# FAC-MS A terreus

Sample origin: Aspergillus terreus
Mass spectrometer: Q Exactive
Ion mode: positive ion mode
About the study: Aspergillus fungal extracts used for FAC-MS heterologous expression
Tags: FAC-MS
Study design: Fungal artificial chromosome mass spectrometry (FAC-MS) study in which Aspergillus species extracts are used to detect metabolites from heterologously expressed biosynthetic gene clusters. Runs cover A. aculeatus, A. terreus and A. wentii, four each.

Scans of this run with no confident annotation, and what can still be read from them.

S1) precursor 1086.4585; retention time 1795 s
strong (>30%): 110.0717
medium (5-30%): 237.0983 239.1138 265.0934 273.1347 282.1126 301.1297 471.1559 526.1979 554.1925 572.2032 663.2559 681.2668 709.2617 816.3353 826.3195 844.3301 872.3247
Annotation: Small ions: 110.0717 C5H8N3+. Possible markers: 110.0717 (histidine immonium).

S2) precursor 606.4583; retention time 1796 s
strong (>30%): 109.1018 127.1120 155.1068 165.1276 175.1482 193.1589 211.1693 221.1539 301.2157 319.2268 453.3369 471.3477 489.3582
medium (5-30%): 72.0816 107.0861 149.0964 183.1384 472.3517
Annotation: Small ions: 165.1276 C11H17O+, 155.1068 C9H15O2+, 149.0964 C10H13O+, 127.1120 C8H15O+, 109.1018 C8H13+, 107.0861 C8H11+.

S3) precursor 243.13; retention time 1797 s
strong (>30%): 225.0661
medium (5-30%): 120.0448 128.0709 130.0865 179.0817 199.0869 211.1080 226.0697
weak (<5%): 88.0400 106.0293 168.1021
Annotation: Small ions: 130.0865 C6H12NO2+.

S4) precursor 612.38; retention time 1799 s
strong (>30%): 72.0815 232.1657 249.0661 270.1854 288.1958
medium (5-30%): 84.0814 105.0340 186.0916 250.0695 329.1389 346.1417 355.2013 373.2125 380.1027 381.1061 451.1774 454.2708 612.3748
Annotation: Small ions: 84.0814 C5H10N+. Possible markers: 84.0814 (lysine or pipecolate immonium).

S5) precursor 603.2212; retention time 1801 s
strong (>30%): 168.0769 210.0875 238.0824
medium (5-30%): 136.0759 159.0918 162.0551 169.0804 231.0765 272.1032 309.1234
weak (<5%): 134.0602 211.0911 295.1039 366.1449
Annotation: Small ions: 168.0769 C7H10N3O2+, 159.0918 C10H11N2+, 136.0759 C8H10NO+.

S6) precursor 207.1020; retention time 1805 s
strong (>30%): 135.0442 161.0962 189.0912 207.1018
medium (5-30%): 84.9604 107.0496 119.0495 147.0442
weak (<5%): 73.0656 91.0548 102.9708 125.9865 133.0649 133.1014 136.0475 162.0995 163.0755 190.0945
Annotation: Small ions: 161.0962 C11H13O+, 107.0496 C7H7O+.

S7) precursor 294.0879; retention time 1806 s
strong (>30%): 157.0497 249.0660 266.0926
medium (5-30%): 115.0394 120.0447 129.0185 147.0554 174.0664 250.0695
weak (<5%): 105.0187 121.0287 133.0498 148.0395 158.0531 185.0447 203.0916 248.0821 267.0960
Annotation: Small ions: 115.0394 C5H7O3+.

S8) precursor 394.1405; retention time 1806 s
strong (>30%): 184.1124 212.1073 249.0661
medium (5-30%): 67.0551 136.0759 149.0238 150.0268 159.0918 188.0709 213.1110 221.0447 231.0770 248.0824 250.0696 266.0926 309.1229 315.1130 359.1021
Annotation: Small ions: 159.0918 C10H11N2+, 136.0759 C8H10NO+.

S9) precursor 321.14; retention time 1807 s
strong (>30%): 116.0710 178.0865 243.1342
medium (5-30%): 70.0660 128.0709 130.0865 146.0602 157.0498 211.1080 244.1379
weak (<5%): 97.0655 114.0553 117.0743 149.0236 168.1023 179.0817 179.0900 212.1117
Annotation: Small ions: 130.0865 C6H12NO2+, 128.0709 C6H10NO2+, 116.0710 C5H10NO2+.

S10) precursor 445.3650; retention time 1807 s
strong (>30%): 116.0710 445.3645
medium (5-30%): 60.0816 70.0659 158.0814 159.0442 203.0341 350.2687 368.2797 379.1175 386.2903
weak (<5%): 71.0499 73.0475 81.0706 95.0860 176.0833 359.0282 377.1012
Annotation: Small ions: 158.0814 C7H12NO3+, 116.0710 C5H10NO2+, 95.0860 C7H11+.

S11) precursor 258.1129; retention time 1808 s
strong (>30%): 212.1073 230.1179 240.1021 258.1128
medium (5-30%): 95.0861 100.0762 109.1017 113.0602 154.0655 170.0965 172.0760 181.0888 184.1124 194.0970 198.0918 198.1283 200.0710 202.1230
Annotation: Small ions: 170.0965 C12H12N+, 113.0602 C6H9O2+, 109.1017 C8H13+, 100.0762 C5H10NO+, 95.0861 C7H11+.

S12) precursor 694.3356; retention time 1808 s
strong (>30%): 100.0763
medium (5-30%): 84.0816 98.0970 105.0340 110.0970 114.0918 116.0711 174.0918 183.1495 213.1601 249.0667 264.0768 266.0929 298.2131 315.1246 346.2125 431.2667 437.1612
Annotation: Small ions: 116.0711 C5H10NO2+, 114.0918 C6H12NO+, 110.0970 C7H12N+, 100.0763 C5H10NO+, 98.0970 C6H12N+.

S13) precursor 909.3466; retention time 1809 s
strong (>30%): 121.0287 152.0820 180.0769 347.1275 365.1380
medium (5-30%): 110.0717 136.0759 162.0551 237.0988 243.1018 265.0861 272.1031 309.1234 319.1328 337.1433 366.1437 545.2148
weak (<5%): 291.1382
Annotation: Small ions: 152.0820 C7H10N3O+, 136.0759 C8H10NO+, 110.0717 C5H8N3+. Possible markers: 110.0717 (histidine immonium).

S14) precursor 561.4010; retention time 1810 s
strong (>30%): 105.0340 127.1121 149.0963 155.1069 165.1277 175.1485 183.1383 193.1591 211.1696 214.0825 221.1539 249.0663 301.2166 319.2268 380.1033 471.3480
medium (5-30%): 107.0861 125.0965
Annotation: Small ions: 165.1277 C11H17O+, 155.1069 C9H15O2+, 149.0963 C10H13O+, 127.1121 C8H15O+, 125.0965 C8H13O+, 107.0861 C8H11+.

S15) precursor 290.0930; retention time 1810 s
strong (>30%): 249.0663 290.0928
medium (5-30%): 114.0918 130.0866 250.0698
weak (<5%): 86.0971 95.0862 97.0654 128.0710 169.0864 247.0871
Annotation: No annotation.

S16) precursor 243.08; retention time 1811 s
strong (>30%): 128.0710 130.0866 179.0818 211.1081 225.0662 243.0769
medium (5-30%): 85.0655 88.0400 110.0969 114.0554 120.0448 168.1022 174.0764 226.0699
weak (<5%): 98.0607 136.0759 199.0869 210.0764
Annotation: Small ions: 168.1022 C9H14NO2+, 130.0866 C6H12NO2+, 128.0710 C6H10NO2+, 114.0554 C5H8NO2+, 110.0969 C7H12N+.

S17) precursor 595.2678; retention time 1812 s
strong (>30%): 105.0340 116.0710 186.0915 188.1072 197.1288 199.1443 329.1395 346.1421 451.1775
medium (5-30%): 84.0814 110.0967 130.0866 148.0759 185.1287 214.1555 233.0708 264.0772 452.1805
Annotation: Small ions: 130.0866 C6H12NO2+, 116.0710 C5H10NO2+, 110.0967 C7H12N+, 84.0814 C5H10N+. Possible markers: 84.0814 (lysine or pipecolate immonium).

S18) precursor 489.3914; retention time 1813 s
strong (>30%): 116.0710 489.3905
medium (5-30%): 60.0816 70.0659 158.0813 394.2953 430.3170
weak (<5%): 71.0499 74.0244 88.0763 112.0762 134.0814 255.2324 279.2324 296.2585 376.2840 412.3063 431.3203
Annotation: Small ions: 158.0813 C7H12NO3+, 134.0814 C5H12NO3+, 116.0710 C5H10NO2+, 88.0763 C4H10NO+.

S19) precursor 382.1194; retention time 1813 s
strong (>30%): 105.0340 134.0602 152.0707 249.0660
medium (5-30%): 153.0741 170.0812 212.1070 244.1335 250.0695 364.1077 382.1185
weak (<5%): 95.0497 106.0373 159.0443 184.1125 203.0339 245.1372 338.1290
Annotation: Small ions: 170.0812 C8H12NO3+, 152.0707 C8H10NO2+.

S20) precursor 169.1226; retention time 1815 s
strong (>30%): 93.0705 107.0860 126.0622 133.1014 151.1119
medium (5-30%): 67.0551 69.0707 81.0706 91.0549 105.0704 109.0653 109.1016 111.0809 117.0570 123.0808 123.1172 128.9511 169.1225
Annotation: Small ions: 151.1119 C10H15O+, 123.1172 C9H15+, 123.0808 C8H11O+, 111.0809 C7H11O+, 109.1016 C8H13+, 109.0653 C7H9O+, 107.0860 C8H11+, 93.0705 C7H9+.

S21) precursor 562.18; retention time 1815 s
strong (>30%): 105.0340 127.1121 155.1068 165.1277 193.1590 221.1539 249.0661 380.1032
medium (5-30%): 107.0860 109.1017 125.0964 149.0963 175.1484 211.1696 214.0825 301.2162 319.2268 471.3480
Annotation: Small ions: 165.1277 C11H17O+, 155.1068 C9H15O2+, 149.0963 C10H13O+, 127.1121 C8H15O+, 125.0964 C8H13O+, 109.1017 C8H13+, 107.0860 C8H11+.

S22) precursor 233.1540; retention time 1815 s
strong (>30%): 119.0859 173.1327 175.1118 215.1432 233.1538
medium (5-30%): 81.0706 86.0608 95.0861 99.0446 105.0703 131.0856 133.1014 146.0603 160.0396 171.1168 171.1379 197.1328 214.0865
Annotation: Small ions: 173.1327 C13H17+, 171.1168 C13H15+, 133.1014 C10H13+, 131.0856 C10H11+, 119.0859 C9H11+, 105.0703 C8H9+, 99.0446 C5H7O2+, 95.0861 C7H11+.

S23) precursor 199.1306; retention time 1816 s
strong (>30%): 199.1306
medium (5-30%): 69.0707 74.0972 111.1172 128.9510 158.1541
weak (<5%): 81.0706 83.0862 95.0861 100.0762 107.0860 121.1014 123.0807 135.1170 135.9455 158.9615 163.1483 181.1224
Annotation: Small ions: 123.0807 C8H11O+.

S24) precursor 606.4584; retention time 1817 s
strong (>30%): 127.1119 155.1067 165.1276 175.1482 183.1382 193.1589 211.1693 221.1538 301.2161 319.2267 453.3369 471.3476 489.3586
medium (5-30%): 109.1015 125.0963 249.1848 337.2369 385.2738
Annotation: Small ions: 165.1276 C11H17O+, 155.1067 C9H15O2+, 127.1119 C8H15O+, 125.0963 C8H13O+, 109.1015 C8H13+.

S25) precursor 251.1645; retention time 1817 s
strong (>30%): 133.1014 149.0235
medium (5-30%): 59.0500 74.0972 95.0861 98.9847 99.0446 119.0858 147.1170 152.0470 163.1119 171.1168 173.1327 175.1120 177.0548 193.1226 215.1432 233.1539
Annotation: Small ions: 173.1327 C13H17+, 163.1119 C11H15O+, 147.1170 C11H15+, 133.1014 C10H13+, 119.0858 C9H11+, 99.0446 C5H7O2+, 95.0861 C7H11+.
